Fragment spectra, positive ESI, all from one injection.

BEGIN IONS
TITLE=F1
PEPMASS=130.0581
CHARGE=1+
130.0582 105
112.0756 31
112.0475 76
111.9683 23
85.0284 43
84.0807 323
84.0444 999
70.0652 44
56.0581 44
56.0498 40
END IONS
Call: Unassigned. Elutes at 2.5 min.

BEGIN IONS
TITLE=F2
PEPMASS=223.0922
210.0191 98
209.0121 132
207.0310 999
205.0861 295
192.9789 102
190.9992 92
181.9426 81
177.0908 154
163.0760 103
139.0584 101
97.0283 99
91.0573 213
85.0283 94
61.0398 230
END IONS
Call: Ion formula probably C7H15N2O6+. Another ion of the same compound would help confirm this. Elutes at 2.6 min.

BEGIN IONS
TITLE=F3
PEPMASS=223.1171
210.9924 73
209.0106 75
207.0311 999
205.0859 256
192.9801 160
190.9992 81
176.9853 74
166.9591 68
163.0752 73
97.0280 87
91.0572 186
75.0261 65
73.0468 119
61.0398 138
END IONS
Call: Likely siloxane background ion. Estimated probability 0.95. Elutes at 2.6 min.

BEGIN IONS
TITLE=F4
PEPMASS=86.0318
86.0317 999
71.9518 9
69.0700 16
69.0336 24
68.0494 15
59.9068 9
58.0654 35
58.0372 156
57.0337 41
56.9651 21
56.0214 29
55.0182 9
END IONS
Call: Ion formula C4H5O2+; adduct and structure open. The selected precursor is its M+1 isotope peak. Elutes at 2.6 min.

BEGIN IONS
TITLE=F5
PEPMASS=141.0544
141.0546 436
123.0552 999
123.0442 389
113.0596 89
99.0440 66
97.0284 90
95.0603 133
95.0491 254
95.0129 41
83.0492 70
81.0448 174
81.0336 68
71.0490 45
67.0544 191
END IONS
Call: Ion formula C7H9O3+; adduct and structure open. Elutes at 2.6 min.

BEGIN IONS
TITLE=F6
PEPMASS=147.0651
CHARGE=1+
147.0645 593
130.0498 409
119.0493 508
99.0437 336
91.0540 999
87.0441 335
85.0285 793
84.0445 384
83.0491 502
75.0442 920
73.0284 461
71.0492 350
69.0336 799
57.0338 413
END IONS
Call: Precursor loses C2H4O2 to 87.0441, CH2O2 + H2O to 83.0491. By mass alone: 99.0437 C5H7O2+, 87.0441 C4H7O2+, 85.0285 C4H5O2+, 84.0445 C4H6NO+, 83.0491 C5H7O+, 75.0442 C3H7O2+, 73.0284 C3H5O2+, 71.0492 C4H7O+, 69.0336 C4H5O+, 57.0338 C3H5O+. Elutes at 2.6 min.

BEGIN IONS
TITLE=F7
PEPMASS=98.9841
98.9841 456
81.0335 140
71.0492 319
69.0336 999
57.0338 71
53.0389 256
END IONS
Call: No annotation. Elutes at 2.7 min.

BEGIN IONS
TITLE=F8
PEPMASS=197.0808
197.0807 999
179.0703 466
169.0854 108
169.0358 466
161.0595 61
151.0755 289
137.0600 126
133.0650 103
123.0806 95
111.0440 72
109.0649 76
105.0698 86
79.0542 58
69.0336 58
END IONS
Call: Ion C10H13O4+, likely [M+H]+ of C10H12O4; structure open. Estimated probability 0.73. Elutes at 2.7 min.
Peaks:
- 69.0336 C4H5O+
- 79.0542 C6H7+
- 105.0698 C8H9+ (loss of C2H4O4)
- 109.0649 C7H9O+ (loss of C3H4O3)
- 111.0440 C6H7O2+ (loss of C4H6O2)
- 123.0806 C8H11O+ (loss of C2H2O3)
- 133.0650 C9H9O+ (loss of CH2O2 + H2O)
- 137.0600 C8H9O2+ (loss of C2H4O2)
- 151.0755 C9H11O2+ (loss of CH2O2)
- 161.0595 C10H9O2+ (loss of 2 H2O)
- 169.0854 C9H13O3+ (loss of CO)
- 179.0703 C10H11O3+ (loss of H2O)
- 197.0807 precursor

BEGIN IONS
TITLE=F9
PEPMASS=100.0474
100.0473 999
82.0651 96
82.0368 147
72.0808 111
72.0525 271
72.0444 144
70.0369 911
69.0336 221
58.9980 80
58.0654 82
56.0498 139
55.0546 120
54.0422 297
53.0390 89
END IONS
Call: Ion formula C5H7O2+; adduct and structure open. The selected precursor is its M+1 isotope peak. Elutes at 2.8 min.

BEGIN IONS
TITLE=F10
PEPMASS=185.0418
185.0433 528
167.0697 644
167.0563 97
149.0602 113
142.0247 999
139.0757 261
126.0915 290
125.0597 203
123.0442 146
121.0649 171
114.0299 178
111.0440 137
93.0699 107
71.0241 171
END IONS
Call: Ion formula probably C6H10NaO5+. Another ion of the same compound would help confirm this. Elutes at 2.8 min.

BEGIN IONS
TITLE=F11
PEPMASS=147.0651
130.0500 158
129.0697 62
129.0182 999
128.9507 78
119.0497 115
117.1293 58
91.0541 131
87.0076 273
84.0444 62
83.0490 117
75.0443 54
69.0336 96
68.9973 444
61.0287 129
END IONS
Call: Ion C6H11O4+, likely [M+H]+ of C6H10O4; structure open. Elutes at 2.8 min.

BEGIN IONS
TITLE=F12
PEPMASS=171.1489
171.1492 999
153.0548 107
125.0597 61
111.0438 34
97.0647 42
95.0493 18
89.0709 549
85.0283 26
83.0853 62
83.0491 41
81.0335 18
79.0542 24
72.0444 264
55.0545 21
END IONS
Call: Tentatively 3-Cyclohexyl-1,1-dimethylurea, CN(C)C(=O)NC1CCCCC1 or a related isomer (C9H18N2O, [M+H]+). Estimated probability 0.55. Elutes at 2.8 min.
Structure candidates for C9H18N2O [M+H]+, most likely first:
- 3-Cyclohexyl-1,1-dimethylurea, CN(C)C(=O)NC1CCCCC1, p=0.32
- something else, p=0.68
Peaks:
- 72.0444 C3H6NO+ (loss of C6H13N)
- 79.0542 C6H7+ (loss of C3H12N2O)
- 83.0491 C5H7O+ (loss of C4H12N2)
- 83.0853 C6H11+ (loss of C3H8N2O)
- 89.0709 C3H9N2O+ (loss of C6H10)
- 97.0647 C6H9O+ (loss of C3H10N2)
- 171.1492 precursor

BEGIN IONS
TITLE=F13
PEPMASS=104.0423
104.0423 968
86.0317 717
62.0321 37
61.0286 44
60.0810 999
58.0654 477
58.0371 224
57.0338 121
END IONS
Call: Ion formula probably C4H7O3+. The selected precursor is its M+1 isotope peak. Elutes at 2.8 min.

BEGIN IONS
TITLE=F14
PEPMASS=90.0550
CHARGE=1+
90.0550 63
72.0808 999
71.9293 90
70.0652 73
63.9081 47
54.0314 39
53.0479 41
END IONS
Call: Ion formula probably C3H8NO2+. Much of the strong signal is not assigned to this ion. Elutes at 2.8 min.

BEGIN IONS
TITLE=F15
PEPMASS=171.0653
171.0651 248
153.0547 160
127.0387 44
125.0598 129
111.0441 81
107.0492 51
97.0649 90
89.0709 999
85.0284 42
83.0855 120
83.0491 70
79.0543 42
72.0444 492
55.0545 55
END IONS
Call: Ion formula C8H11O4+; adduct and structure open. Elutes at 2.9 min.

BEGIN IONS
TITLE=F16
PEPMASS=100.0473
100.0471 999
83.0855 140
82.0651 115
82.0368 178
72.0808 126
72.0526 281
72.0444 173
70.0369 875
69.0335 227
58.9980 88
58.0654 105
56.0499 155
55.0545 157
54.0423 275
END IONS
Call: Ion formula C5H7O2+; adduct and structure open. The selected precursor is its M+1 isotope peak. Elutes at 2.9 min.

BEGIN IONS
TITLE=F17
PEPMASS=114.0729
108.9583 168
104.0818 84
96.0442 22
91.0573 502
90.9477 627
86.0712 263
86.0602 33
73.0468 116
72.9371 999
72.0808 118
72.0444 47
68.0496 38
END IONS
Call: Unassigned. Elutes at 2.9 min.

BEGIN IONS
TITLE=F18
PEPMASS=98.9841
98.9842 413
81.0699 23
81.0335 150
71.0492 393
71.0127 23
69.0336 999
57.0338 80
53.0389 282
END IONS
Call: No annotation. Elutes at 2.9 min.

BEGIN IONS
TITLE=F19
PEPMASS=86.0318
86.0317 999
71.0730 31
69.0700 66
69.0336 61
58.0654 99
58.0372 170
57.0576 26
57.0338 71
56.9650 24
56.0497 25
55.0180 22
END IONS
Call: Ion formula C4H5O2+; adduct and structure open. The selected precursor is its M+1 isotope peak. Elutes at 2.9 min.

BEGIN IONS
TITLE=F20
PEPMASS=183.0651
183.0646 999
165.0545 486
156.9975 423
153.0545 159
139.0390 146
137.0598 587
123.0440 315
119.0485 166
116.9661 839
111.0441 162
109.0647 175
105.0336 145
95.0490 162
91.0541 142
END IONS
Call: Ion C9H11O4+, likely [M+H]+ of C9H10O4; structure open. Estimated probability 0.80. Elutes at 2.9 min.
Peaks:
- 91.0541 C7H7+ (loss of C2H4O4)
- 95.0490 C6H7O+ (loss of C3H4O3)
- 105.0336 C7H5O+ (loss of C2H6O3)
- 109.0647 C7H9O+ (loss of C2H2O3)
- 111.0441 C6H7O2+ (loss of C3H4O2)
- 119.0485 C8H7O+ (loss of CH2O2 + H2O)
- 123.0440 C7H7O2+ (loss of C2H4O2)
- 137.0598 C8H9O2+ (loss of CH2O2)
- 139.0390 C7H7O3+ (loss of C2H4O)
- 153.0545 C8H9O3+ (loss of CH2O)
- 165.0545 C9H9O3+ (loss of H2O)
- 183.0646 precursor

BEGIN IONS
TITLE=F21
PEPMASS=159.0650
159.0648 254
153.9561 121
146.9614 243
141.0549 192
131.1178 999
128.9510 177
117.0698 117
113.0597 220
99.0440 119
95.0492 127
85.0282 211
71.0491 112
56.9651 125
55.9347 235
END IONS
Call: Ion formula probably C7H11O4+. Much of the strong signal is not assigned to this ion. Elutes at 2.9 min.

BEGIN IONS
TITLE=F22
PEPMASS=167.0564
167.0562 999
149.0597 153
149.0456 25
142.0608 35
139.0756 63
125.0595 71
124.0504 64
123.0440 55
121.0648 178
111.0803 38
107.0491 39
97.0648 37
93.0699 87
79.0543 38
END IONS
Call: Ion formula probably C6H7N4O2+. The call may need more than this one scan. Elutes at 2.9 min.

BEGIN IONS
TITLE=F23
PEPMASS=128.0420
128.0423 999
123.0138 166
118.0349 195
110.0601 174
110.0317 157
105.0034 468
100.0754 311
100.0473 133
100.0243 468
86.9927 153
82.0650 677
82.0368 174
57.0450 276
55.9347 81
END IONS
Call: Precursor loses H2O to 110.0317, CO to 100.0473, CH2O2 to 82.0368. By mass alone: 82.0650 C5H8N+, 57.0450 C2H5N2+. Elutes at 2.9 min.

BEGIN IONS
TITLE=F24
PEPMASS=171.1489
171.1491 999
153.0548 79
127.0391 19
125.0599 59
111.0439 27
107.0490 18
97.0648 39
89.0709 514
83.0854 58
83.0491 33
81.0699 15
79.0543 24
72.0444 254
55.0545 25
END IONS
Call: Tentatively 3-Cyclohexyl-1,1-dimethylurea, CN(C)C(=O)NC1CCCCC1 or a related isomer (C9H18N2O, [M+H]+). Estimated probability 0.52. Elutes at 3.0 min.
Structure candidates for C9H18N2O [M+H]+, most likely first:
- 3-Cyclohexyl-1,1-dimethylurea, CN(C)C(=O)NC1CCCCC1, p=0.27
- something else, p=0.73
Peaks:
- 55.0545 C4H7+
- 72.0444 C3H6NO+ (loss of C6H13N)
- 79.0543 C6H7+ (loss of C3H12N2O)
- 83.0491 C5H7O+ (loss of C4H12N2)
- 83.0854 C6H11+ (loss of C3H8N2O)
- 89.0709 C3H9N2O+ (loss of C6H10)
- 97.0648 C6H9O+ (loss of C3H10N2)
- 171.1491 precursor

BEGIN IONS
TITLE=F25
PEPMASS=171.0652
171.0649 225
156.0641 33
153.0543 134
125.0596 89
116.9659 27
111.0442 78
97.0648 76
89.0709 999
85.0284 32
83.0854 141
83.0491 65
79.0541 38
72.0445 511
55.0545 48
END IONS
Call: Ion C8H11O4+, likely [M+H]+ of C8H10O4; structure open. Elutes at 3.0 min.

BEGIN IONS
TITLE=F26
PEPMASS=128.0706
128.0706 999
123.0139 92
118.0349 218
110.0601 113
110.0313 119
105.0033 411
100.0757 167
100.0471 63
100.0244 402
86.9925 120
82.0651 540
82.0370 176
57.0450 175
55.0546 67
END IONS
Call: Ion formula C6H10NO2+; adduct and structure open. Elutes at 3.0 min.

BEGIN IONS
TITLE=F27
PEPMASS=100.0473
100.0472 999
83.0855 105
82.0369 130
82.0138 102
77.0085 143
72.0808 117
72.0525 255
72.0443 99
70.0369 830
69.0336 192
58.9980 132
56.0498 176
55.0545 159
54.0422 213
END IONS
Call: Ion formula C5H7O2+; adduct and structure open. The selected precursor is its M+1 isotope peak. Elutes at 3.0 min.

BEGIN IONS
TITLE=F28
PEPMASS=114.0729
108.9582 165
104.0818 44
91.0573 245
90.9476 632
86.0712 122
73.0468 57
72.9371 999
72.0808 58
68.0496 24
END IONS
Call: No confident match or formula. Elutes at 3.0 min.

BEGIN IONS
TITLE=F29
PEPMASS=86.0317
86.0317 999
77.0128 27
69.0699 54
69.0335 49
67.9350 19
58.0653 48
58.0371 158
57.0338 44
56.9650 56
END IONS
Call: Ion formula C4H5O2+; adduct and structure open. The selected precursor is its M+1 isotope peak. Elutes at 3.0 min.

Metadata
Organism: Homo sapiens
This injection: method: LC-MS/MS positive, data-dependent MS2 setting IE1; material: breast milk
Dataset: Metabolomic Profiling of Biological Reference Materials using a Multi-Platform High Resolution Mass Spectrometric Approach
Keywords: Metabolomics, Biofluid
MassIVE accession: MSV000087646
